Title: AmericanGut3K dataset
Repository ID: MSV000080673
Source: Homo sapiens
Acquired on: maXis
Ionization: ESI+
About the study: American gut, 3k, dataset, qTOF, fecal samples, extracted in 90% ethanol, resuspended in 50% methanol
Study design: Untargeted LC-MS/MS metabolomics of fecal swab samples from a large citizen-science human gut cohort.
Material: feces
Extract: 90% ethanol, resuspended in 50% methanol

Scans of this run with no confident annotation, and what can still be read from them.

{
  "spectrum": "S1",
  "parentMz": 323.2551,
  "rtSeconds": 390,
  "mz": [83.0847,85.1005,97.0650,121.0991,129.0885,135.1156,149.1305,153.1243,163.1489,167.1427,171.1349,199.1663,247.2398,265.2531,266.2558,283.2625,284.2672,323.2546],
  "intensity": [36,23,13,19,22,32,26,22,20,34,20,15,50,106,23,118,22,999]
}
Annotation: Tentative composition C18H36NaO3+.
Assigned peaks: 83.0847 C6H11+; 85.1005 C6H13+; 97.0650 C6H9O+; 135.1156 C10H15+; 153.1243 C8H18NaO+; 167.1427 C11H19O+; 247.2398 C18H31+ (H5NaO3 lost); 283.2625 C18H35O2+ (HNaO lost); 323.2546 precursor

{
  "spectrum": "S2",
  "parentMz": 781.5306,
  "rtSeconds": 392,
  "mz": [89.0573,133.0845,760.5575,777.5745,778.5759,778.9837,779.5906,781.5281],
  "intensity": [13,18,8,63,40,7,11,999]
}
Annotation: Tentative composition C38H78NaO14+. Another ion of the same compound would help confirm this.

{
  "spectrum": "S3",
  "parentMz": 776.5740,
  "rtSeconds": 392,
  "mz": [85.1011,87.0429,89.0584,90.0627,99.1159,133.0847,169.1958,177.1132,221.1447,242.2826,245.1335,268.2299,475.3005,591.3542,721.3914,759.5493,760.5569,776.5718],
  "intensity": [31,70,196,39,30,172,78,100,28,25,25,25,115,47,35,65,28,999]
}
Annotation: Tentative composition C38H82NO14+. Likely class: Organooxygen compounds. A better scan would help confirm this.
Assigned peaks: 85.1011 C6H13+; 87.0429 C4H7O2+; 89.0584 C4H9O2+; 99.1159 C7H15+; 133.0847 C6H13O3+; 177.1132 C11H15NO+•; 242.2826 C16H36N+; 591.3542 C26H55O14+; 776.5718 precursor

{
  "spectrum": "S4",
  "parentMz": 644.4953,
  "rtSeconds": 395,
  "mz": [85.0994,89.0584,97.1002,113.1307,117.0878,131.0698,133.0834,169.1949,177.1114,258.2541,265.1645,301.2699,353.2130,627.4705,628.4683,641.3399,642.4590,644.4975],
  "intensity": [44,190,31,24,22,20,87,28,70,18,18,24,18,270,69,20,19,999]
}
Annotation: By mass alone: 169.1949 C12H25+, 131.0698 C6H11O3+, 97.1002 C7H13+, 89.0584 C4H9O2+.

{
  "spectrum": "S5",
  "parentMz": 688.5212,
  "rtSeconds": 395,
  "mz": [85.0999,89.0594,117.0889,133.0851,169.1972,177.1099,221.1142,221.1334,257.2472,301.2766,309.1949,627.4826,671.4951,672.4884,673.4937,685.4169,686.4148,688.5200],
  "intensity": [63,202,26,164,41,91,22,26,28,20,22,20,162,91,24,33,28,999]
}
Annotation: Ion formula C34H74NO12+; adduct and structure open. Likely class: Organooxygen compounds. A better scan would help confirm this.
Assigned peaks: 85.0999 C6H13+; 89.0594 C4H9O2+; 133.0851 C6H13O3+; 257.2472 C16H33O2+; 672.4884 C33H70NO12+ (CH4 lost); 688.5200 precursor

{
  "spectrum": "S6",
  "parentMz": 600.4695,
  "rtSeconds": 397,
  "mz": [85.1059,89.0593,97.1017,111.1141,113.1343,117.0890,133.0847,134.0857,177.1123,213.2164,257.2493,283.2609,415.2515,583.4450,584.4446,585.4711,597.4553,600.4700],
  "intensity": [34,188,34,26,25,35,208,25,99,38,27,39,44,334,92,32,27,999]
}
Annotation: By mass alone: 89.0593 C4H9O2+.

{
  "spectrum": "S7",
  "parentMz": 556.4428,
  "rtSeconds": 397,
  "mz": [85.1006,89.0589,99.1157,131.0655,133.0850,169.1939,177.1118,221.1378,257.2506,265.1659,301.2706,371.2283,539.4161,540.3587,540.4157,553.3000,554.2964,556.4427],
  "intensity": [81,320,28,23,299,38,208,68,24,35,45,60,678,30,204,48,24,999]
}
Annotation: Losses from the precursor: NH3 to 539.4161. By mass alone: 169.1939 C12H25+, 89.0589 C4H9O2+, 85.1006 C6H13+.

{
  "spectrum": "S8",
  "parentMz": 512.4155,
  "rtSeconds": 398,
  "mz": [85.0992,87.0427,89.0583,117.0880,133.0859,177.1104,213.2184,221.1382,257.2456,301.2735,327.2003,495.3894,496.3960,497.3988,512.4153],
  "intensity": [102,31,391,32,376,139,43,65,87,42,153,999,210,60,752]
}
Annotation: Tentative composition C26H58NO8+. A better scan would help confirm this.

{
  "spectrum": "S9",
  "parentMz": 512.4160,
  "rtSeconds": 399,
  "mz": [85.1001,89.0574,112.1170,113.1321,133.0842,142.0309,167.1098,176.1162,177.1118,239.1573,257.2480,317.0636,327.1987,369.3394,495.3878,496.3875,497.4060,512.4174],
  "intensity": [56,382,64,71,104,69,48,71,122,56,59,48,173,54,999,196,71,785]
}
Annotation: Losses from the precursor: NH3 to 495.3878. By mass alone: 113.1321 C8H17+, 85.1001 C6H13+.

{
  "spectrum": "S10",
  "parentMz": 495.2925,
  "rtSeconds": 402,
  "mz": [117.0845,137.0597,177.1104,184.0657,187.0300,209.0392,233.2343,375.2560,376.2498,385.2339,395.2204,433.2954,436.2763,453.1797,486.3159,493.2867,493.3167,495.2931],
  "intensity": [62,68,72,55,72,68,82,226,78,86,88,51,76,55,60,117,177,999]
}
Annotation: Tentative composition C25H44NaO8+. A better scan would help confirm this.

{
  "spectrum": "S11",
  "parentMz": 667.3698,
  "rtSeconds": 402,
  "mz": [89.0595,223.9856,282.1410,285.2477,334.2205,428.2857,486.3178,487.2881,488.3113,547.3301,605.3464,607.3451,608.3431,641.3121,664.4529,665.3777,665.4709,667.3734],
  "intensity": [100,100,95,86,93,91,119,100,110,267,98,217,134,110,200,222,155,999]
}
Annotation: Losses from the precursor: C2H4O2 to 607.3451. By mass alone: 89.0595 C4H9O2+.

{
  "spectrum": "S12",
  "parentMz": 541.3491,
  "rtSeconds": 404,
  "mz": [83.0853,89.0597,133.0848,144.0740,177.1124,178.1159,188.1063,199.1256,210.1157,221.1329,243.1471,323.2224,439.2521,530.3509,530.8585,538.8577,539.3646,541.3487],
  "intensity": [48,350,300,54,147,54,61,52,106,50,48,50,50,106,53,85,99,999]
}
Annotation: By mass alone: 89.0597 C4H9O2+, 83.0853 C6H11+.

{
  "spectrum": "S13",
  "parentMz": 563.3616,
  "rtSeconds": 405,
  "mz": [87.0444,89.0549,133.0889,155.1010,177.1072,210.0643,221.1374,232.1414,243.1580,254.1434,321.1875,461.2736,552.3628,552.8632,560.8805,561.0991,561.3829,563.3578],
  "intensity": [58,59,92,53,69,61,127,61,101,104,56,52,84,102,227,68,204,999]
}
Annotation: By mass alone: 87.0444 C4H7O2+.

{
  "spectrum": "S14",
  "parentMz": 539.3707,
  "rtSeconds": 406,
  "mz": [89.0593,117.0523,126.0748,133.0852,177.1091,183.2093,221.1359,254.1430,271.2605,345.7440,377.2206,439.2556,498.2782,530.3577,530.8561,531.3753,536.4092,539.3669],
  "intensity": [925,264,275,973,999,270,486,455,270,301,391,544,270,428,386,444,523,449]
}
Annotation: By mass alone: 133.0852 C6H13O3+, 89.0593 C4H9O2+.

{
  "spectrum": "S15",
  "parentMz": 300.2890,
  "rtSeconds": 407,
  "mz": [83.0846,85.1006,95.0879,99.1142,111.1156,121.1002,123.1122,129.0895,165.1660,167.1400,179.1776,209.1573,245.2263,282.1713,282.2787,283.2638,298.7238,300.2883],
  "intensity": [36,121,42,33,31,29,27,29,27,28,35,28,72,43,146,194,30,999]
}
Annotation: Ion formula C18H38NO2+; adduct and structure open.

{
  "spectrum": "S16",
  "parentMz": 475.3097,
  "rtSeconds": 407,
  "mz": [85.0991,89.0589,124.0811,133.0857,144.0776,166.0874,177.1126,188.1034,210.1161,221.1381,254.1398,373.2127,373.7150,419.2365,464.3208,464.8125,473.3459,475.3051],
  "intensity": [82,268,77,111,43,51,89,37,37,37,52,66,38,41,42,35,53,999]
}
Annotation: By mass alone: 133.0857 C6H13O3+, 89.0589 C4H9O2+.

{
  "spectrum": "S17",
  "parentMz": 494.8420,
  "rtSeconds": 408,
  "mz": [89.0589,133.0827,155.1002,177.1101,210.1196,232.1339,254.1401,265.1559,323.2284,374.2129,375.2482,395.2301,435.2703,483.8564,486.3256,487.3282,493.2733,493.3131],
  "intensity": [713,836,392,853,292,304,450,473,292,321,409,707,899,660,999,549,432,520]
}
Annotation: By mass alone: 89.0589 C4H9O2+.

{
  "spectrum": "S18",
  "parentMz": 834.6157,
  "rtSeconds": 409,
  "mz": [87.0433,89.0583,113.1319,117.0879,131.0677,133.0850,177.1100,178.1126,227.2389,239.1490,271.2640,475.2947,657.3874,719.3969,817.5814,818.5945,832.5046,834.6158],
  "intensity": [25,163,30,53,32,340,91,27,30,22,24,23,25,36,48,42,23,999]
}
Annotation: Ion C41H88NO15+, likely [M+NH4]+ of C41H84O15; structure open. A better scan would help confirm this.
Assigned peaks: 87.0433 C4H7O2+; 89.0583 C4H9O2+; 113.1319 C8H17+; 133.0850 C6H13O3+; 817.5814 C41H85O15+ (NH3 lost); 834.6158 precursor
Chance of each structure for C41H84O15 [M+NH4]+: CCCCCCCCCCCCCOCCOCCOCCOCCOCCOCCOCCOCCOCCOCCOCCOCCOCCOCCO: 27%; not listed: 73%

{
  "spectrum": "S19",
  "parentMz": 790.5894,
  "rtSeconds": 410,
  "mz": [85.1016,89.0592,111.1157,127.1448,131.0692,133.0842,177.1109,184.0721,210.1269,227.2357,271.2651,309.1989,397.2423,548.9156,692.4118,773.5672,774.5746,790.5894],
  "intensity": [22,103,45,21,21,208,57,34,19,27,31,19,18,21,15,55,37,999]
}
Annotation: Ion C39H84NO14+, likely [M+NH4]+ of C39H80O14; structure open.
Assigned peaks: 85.1016 C6H13+; 89.0592 C4H9O2+; 111.1157 C8H15+; 131.0692 C6H11O3+; 133.0842 C6H13O3+; 177.1109 C8H17O4+; 184.0721 C9H12O4+•; 210.1269 C15H16N+; 227.2357 C15H31O+; 397.2423 C18H37O9+; 790.5894 precursor
Chance of each structure for C39H80O14 [M+NH4]+: CCCCCCCCCCCCCOCCOCCOCCOCCOCCOCCOCCOCCOCCOCCOCCOCCOCCO: 43%; not listed: 57%

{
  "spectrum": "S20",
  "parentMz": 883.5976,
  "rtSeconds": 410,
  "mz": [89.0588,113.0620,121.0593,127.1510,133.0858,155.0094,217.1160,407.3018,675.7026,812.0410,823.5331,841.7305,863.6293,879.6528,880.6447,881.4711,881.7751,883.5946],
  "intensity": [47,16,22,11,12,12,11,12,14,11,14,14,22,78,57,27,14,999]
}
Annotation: Tentative composition C43H88NaO16+. Another ion of the same compound would help confirm this.

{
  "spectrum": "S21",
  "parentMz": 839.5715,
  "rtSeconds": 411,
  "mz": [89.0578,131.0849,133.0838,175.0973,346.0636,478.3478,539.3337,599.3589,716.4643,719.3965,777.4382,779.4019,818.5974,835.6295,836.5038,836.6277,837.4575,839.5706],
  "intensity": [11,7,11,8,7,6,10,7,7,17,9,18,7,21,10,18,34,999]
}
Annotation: Tentative composition C41H84NaO15+. Another ion of the same compound would help confirm this.

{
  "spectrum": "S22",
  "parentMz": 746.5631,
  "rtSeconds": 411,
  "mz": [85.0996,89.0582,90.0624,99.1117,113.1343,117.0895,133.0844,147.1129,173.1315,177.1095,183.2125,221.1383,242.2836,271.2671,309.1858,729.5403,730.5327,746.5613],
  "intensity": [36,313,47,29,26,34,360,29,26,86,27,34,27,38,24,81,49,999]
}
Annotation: Ion C37H80NO13+, likely [M+NH4]+ of C37H76O13; structure open.
Assigned peaks: 89.0582 C4H9O2+; 117.0895 C6H13O2+; 133.0844 C6H13O3+; 173.1315 C13H17+; 221.1383 C10H21O5+; 242.2836 C16H36N+; 746.5613 precursor
Chance of each structure for C37H76O13 [M+NH4]+: CCCCCCCCCCCCCOCCOCCOCCOCCOCCOCCOCCOCCOCCOCCOCCOCCO: 19%; not listed: 81%

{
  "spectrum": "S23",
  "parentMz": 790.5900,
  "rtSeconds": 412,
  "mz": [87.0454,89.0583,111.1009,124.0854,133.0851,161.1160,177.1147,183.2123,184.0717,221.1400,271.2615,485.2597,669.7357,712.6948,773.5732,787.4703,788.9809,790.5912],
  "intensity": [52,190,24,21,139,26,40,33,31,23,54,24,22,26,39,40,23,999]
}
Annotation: By mass alone: 124.0854 C6H10N3+, 89.0583 C4H9O2+.

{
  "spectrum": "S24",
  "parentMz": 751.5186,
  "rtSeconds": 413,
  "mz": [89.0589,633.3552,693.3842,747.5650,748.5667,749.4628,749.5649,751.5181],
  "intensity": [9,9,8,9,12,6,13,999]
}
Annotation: Tentative composition C37H76NaO13+. Another ion of the same compound would help confirm this.

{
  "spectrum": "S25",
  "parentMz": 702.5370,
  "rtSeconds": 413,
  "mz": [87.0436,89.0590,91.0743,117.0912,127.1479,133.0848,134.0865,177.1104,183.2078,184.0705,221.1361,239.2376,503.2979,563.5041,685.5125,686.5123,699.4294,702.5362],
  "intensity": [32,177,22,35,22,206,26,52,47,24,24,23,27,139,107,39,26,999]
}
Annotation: Ion C35H76NO12+, likely [M+NH4]+ of C35H72O12; structure open. A better scan would help confirm this.
Assigned peaks: 87.0436 C4H7O2+; 89.0590 C4H9O2+; 91.0743 C4H11O2+; 117.0912 C6H13O2+; 127.1479 C9H19+; 133.0848 C6H13O3+; 177.1104 C8H17O4+; 221.1361 C10H21O5+; 702.5362 precursor
Chance of each structure for C35H72O12 [M+NH4]+: CCCCCCCCCCCCCOCCOCCOCCOCCOCCOCCOCCOCCOCCOCCOCCO: 13%; CC(C)CCCCCCCCCCOCCOCCOCCOCCOCCOCCOCCOCCOCCOCCOCCO: 5%; not listed: 82%
